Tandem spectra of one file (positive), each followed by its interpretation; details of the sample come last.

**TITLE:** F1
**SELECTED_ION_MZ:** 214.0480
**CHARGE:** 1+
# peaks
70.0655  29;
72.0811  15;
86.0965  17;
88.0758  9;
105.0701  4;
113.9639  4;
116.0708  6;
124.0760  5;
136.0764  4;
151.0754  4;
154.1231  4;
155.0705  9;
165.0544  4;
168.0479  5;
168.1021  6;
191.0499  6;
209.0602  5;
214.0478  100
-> Best ion formula, uncertain: C10H9NNaO3+. Another ion of the same compound would help confirm this. Retention 2.4 min.

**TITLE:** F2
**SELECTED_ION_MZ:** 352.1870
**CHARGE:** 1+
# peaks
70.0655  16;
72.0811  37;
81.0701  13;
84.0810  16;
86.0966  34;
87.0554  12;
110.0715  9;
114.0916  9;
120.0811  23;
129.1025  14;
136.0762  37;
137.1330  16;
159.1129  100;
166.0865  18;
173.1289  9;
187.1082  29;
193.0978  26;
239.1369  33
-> [M+H]+ of C17H25N3O5; a weak lead is Val-Ser-Phe, CC(C)C(N)C(=O)NC(CO)C(=O)NC(Cc1ccccc1)C(=O)O or something close to it. Class: Polypeptides. Retention 2.4 min.
Ranked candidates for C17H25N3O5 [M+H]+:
0.68 Val-Ser-Phe, CC(C)C(N)C(=O)NC(CO)C(=O)NC(Cc1ccccc1)C(=O)O
0.04 Ser-Val-Phe, CC(C)C(NC(=O)C(N)CO)C(=O)NC(Cc1ccccc1)C(=O)O
0.28 other
Peak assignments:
m/z 70.0655 C4H8N+
m/z 72.0811 C4H10N+
m/z 81.0701 C6H9+
m/z 84.0810 C5H10N+
m/z 86.0966 C5H12N+
m/z 87.0554 C3H7N2O+
m/z 110.0715 C5H8N3+
m/z 114.0916 C6H12NO+
m/z 120.0811 C8H10N+
m/z 129.1025 C6H13N2O+
m/z 136.0762 C8H10NO+
m/z 137.1330 C10H17+
m/z 159.1129 C7H15N2O2+
m/z 166.0865 C9H12NO2+
m/z 173.1289 C8H17N2O2+
m/z 187.1082 C8H15N2O3+
m/z 193.0978 C10H13N2O2+

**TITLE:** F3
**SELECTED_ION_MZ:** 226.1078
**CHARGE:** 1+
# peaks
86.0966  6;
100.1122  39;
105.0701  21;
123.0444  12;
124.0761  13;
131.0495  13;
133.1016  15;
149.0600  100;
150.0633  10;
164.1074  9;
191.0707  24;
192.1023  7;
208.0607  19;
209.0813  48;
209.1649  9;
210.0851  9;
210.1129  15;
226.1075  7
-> Ion formula C11H16NO4+; adduct and structure open. A better scan would help confirm this. Retention 2.4 min.
Peak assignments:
m/z 105.0701 C8H9+
m/z 123.0444 C7H7O2+
m/z 131.0495 C9H7O+ loss of C2H9NO3
m/z 133.1016 C10H13+ loss of CH3NO4
m/z 149.0600 C9H9O2+ loss of C2H7NO2
m/z 164.1074 C10H14NO+ loss of CH2O3
m/z 191.0707 C11H11O3+ loss of H2O + NH3
m/z 209.0813 C11H13O4+ loss of NH3
m/z 226.1075 precursor

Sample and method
Organism or sample type: Homo sapiens
Instrument: Q Exactive
Preparation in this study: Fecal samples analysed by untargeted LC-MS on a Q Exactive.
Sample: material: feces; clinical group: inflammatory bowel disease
Title: IBD Stool Samples Metabolomics
Tags: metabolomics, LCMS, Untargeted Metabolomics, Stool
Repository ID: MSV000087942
